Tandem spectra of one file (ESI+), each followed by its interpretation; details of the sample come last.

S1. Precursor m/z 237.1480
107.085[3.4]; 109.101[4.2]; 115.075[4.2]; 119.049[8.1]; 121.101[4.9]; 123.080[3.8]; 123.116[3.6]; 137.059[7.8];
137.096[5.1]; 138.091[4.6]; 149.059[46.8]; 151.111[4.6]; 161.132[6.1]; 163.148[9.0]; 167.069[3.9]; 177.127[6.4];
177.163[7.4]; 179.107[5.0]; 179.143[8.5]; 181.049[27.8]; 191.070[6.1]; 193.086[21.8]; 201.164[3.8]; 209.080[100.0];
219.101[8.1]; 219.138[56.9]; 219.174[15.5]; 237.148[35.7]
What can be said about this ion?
C14H21O3+; most likely C14H20O3 as [M+H]+. No structure assigned. Eluted at 6.6 min.

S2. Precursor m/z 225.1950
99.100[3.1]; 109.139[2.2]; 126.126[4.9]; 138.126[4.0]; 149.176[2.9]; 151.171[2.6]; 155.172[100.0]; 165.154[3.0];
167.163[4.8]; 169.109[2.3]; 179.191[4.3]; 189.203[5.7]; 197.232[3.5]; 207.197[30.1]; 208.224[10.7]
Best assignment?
Tentative composition C13H25N2O+. A better scan would help confirm this. Much of the strong signal is not assigned to this ion. Eluted at 6.4 min.

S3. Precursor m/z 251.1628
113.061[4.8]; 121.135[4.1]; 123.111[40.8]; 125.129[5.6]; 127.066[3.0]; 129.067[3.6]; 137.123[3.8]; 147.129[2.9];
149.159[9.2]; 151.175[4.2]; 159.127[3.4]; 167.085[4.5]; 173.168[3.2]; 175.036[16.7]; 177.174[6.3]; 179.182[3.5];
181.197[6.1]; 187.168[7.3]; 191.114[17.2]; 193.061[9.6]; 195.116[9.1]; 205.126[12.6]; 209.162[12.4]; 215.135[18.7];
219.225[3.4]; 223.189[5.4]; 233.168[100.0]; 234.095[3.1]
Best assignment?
Ion formula C15H23O3+; adduct and structure open. A better scan would help confirm this. Much of the strong signal is not assigned to this ion. Eluted at 6.7 min.

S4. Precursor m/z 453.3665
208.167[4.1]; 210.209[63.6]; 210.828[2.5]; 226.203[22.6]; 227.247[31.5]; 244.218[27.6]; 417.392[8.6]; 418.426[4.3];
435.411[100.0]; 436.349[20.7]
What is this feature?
Tentative composition C26H49N2O4+. A better scan would help confirm this. Estimated probability 0.84. Eluted at 6.5 min.
Fragment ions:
  m/z 227.247 C14H31N2+
  m/z 244.218 C18H28+•

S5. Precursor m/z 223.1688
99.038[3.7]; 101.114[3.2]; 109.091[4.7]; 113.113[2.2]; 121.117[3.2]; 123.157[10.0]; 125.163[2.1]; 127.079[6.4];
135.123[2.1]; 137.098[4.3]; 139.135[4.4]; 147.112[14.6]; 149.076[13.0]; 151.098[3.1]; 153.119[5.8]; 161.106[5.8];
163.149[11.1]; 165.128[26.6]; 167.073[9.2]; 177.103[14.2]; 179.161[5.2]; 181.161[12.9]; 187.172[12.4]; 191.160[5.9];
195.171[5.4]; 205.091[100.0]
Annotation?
Ion formula C14H23O2+; adduct and structure open. A better scan would help confirm this. Much of the strong signal is not assigned to this ion. Eluted at 6.6 min.

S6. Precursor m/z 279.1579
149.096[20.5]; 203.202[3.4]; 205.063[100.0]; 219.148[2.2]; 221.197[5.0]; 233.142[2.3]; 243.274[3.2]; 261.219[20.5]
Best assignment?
Ion formula C16H23O4+; adduct and structure open. A better scan would help confirm this. Much of the strong signal is not assigned to this ion. Eluted at 6.7 min.

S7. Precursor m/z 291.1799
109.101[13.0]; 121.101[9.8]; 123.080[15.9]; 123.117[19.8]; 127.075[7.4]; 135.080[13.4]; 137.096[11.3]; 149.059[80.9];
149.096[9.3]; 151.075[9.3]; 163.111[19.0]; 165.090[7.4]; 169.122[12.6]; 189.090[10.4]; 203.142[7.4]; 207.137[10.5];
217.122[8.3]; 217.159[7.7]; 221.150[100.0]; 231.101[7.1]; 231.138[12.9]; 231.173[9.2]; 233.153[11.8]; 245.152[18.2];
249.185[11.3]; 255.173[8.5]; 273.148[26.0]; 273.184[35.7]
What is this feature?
Tentative composition C14H27O6+. This spectrum alone may not be enough to confirm it. Eluted at 6.5 min.

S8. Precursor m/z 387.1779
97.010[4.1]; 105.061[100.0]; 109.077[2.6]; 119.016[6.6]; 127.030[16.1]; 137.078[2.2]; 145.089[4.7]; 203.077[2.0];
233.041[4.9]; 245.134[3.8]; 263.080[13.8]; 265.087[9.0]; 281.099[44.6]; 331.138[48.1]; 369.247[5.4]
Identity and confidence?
Tentative composition C22H27O6+. A better scan would help confirm this. Much of the strong signal is not assigned to this ion. Eluted at 6.7 min.

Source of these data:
Sample origin: Homo sapiens
Acquired on: LTQ Orbitrap Velos
Sample metadata: treatment: icMERS-CoV infection; method: lipidomics, positive mode, HSS T3 column, LTQ Orbitrap Velos; time: 24 h; extract: MPLEx chloroform phase (lipids); material: primary human microvascular endothelial cells
Title: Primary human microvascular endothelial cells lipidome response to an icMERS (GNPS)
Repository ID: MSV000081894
